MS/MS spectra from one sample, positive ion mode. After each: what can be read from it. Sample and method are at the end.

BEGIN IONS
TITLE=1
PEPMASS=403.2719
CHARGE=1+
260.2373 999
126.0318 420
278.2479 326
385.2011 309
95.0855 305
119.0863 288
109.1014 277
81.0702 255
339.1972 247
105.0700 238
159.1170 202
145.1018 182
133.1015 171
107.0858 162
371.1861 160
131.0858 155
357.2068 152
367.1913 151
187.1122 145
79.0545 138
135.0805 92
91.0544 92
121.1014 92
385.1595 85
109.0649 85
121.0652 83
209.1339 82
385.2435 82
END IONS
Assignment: Low-mass fragments fit 159.1170 C12H15+, 135.0805 C9H11O+, 131.0858 C10H11+, 121.1014 C9H13+, 121.0652 C8H9O+, 119.0863 C9H11+, 109.1014 C8H13+, 109.0649 C7H9O+, 107.0858 C8H11+, 105.0700 C8H9+, 95.0855 C7H11+, 91.0544 C7H7+, 81.0702 C6H9+, 79.0545 C6H7+. Eluted at 8.4 min.

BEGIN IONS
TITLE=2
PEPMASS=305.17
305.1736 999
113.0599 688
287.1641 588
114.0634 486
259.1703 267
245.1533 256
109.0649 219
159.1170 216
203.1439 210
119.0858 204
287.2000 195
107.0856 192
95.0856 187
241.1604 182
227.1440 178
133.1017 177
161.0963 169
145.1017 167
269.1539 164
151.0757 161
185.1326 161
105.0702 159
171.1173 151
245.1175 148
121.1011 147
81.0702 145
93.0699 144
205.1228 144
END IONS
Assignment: Low-mass fragments fit 171.1173 C13H15+, 159.1170 C12H15+, 121.1011 C9H13+, 119.0858 C9H11+, 113.0599 C6H9O2+, 109.0649 C7H9O+, 107.0856 C8H11+, 105.0702 C8H9+, 95.0856 C7H11+, 93.0699 C7H9+, 81.0702 C6H9+. Eluted at 8.6 min.

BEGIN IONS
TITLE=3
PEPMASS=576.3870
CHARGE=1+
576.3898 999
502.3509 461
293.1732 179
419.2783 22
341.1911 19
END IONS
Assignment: Not annotated. Eluted at 8.4 min.

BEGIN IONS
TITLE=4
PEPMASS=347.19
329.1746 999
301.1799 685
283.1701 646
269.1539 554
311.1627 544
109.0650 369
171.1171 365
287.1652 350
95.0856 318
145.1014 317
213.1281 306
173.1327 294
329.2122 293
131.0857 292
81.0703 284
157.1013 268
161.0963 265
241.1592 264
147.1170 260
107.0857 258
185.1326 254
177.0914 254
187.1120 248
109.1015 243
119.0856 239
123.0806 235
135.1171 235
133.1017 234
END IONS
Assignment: Probably not a sample metabolite as such: calcium adduct ion, CaC16H34NO2Cl+. Eluted at 8.5 min.

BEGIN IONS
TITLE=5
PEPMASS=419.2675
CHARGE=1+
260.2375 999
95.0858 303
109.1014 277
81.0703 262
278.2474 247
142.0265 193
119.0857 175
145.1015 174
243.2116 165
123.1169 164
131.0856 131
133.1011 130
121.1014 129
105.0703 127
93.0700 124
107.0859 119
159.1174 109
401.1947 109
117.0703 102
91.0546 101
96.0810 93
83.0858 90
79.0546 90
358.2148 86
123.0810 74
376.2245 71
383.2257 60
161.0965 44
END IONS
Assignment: Low-mass fragments fit 159.1174 C12H15+, 131.0856 C10H11+, 123.1169 C9H15+, 123.0810 C8H11O+, 121.1014 C9H13+, 119.0857 C9H11+, 117.0703 C9H9+, 109.1014 C8H13+, 107.0859 C8H11+, 105.0703 C8H9+, 96.0810 C6H10N+, 95.0858 C7H11+, 93.0700 C7H9+, 91.0546 C7H7+, 83.0858 C6H11+, 81.0703 C6H9+, 79.0546 C6H7+. Eluted at 8.4 min.

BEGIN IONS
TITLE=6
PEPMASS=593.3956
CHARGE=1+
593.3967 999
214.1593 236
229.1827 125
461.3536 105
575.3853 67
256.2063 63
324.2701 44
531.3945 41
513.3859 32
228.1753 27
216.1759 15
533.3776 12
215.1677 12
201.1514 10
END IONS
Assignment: No confident match or formula. Eluted at 8.5 min.

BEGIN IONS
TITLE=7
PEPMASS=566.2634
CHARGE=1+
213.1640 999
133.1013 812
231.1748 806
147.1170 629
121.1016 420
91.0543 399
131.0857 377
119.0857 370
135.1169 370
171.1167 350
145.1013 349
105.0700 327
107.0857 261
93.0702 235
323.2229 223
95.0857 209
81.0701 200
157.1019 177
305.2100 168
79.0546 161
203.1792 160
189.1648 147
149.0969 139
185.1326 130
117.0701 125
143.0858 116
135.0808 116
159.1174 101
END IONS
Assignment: Low-mass fragments fit 171.1167 C13H15+, 159.1174 C12H15+, 149.0969 C10H13O+, 147.1170 C11H15+, 143.0858 C11H11+, 135.1169 C10H15+, 135.0808 C9H11O+, 131.0857 C10H11+, 121.1016 C9H13+, 119.0857 C9H11+, 117.0701 C9H9+, 107.0857 C8H11+, 105.0700 C8H9+, 95.0857 C7H11+, 93.0702 C7H9+, 91.0543 C7H7+, 81.0701 C6H9+, 79.0546 C6H7+. Commonly read as 91.0543 (benzyl or tropylium), though other structures fit. Eluted at 8.5 min.

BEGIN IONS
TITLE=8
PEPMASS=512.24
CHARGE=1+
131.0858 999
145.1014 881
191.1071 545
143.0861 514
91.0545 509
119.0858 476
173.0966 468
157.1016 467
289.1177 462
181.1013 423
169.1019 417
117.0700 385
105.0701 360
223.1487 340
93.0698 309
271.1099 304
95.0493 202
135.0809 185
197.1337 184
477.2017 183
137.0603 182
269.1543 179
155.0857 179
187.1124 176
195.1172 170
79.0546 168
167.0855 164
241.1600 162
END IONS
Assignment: Low-mass fragments fit 169.1019 C13H13+, 155.0857 C12H11+, 143.0861 C11H11+, 137.0603 C8H9O2+, 135.0809 C9H11O+, 131.0858 C10H11+, 119.0858 C9H11+, 117.0700 C9H9+, 105.0701 C8H9+, 95.0493 C6H7O+, 93.0698 C7H9+, 91.0545 C7H7+, 79.0546 C6H7+. Commonly read as 91.0545 (benzyl or tropylium), though other structures fit. Eluted at 8.6 min.

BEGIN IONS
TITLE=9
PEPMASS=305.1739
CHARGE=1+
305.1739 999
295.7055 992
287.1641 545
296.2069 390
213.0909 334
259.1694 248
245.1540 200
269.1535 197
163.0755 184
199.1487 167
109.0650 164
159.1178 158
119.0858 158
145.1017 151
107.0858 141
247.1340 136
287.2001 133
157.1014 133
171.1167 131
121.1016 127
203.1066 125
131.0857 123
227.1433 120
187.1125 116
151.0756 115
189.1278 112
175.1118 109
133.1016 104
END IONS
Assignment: Low-mass fragments fit 171.1167 C13H15+, 131.0857 C10H11+, 121.1016 C9H13+, 119.0858 C9H11+, 109.0650 C7H9O+, 107.0858 C8H11+. Eluted at 8.4 min.

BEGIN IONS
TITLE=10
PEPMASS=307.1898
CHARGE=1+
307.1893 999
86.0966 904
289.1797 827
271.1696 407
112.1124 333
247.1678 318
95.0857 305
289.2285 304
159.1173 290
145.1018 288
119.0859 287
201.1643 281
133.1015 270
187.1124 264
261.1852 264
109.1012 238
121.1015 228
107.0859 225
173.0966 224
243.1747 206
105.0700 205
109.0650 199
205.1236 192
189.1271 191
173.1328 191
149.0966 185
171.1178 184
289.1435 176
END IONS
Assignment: Low-mass fragments fit 173.1328 C13H17+, 159.1173 C12H15+, 149.0966 C10H13O+, 121.1015 C9H13+, 119.0859 C9H11+, 112.1124 C7H14N+, 109.1012 C8H13+, 109.0650 C7H9O+, 107.0859 C8H11+, 105.0700 C8H9+, 95.0857 C7H11+, 86.0966 C5H12N+. Commonly read as 86.0966 (leucine or isoleucine immonium), though other structures fit. Eluted at 8.6 min.

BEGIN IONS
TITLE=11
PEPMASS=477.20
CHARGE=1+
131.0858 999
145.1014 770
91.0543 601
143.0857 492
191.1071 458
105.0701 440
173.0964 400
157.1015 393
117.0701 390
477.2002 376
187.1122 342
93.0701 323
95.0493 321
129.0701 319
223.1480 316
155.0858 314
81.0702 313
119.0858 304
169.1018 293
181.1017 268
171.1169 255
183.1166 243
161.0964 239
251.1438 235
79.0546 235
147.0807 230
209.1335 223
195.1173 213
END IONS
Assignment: Low-mass fragments fit 171.1169 C13H15+, 169.1018 C13H13+, 155.0858 C12H11+, 143.0857 C11H11+, 131.0858 C10H11+, 129.0701 C10H9+, 119.0858 C9H11+, 117.0701 C9H9+, 105.0701 C8H9+, 95.0493 C6H7O+, 93.0701 C7H9+, 91.0543 C7H7+, 81.0702 C6H9+, 79.0546 C6H7+. Commonly read as 91.0543 (benzyl or tropylium), though other structures fit. Eluted at 8.5 min.

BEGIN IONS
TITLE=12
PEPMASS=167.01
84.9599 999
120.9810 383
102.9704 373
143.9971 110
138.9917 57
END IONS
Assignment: Probably not a sample metabolite as such: calcium adduct ion, CaC3H8N2O2Na+. Eluted at 8.4 min.

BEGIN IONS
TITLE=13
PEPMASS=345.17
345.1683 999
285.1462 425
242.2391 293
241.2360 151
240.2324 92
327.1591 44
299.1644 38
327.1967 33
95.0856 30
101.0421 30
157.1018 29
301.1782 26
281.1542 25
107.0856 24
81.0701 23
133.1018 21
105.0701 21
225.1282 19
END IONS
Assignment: Low-mass fragments fit 107.0856 C8H11+, 95.0856 C7H11+, 81.0701 C6H9+. Eluted at 8.5 min.

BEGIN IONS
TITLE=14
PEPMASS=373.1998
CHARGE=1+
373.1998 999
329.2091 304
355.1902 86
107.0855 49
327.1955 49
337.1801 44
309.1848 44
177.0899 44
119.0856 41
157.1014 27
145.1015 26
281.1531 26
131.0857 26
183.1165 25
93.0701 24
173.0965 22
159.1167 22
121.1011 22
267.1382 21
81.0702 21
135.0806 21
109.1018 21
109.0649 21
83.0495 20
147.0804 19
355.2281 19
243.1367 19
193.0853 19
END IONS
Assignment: Low-mass fragments fit 159.1167 C12H15+, 135.0806 C9H11O+, 131.0857 C10H11+, 121.1011 C9H13+, 119.0856 C9H11+, 109.1018 C8H13+, 109.0649 C7H9O+, 107.0855 C8H11+, 93.0701 C7H9+, 83.0495 C5H7O+, 81.0702 C6H9+. Eluted at 8.4 min.

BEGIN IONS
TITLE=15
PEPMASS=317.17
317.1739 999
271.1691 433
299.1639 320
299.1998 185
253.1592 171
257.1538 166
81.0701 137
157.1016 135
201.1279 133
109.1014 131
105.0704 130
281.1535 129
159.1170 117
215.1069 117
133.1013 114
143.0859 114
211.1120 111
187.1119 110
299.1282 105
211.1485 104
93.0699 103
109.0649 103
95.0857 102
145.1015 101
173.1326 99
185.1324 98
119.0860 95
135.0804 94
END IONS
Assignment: Low-mass fragments fit 173.1326 C13H17+, 159.1170 C12H15+, 143.0859 C11H11+, 135.0804 C9H11O+, 119.0860 C9H11+, 109.1014 C8H13+, 109.0649 C7H9O+, 105.0704 C8H9+, 95.0857 C7H11+, 93.0699 C7H9+, 81.0701 C6H9+. Eluted at 8.4 min.

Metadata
Source given for the study: environmental samples
MS platform: Q Exactive
Preparation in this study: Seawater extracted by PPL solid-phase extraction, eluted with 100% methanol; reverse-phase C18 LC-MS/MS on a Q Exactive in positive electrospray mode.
This injection: extract: PPL solid-phase extraction, methanol elution; material: seawater dissolved organic matter; latitude and longitude as deposited: 34.85 N, 121.46 W; method: C18 reverse phase, positive ESI, Q Exactive
Dataset: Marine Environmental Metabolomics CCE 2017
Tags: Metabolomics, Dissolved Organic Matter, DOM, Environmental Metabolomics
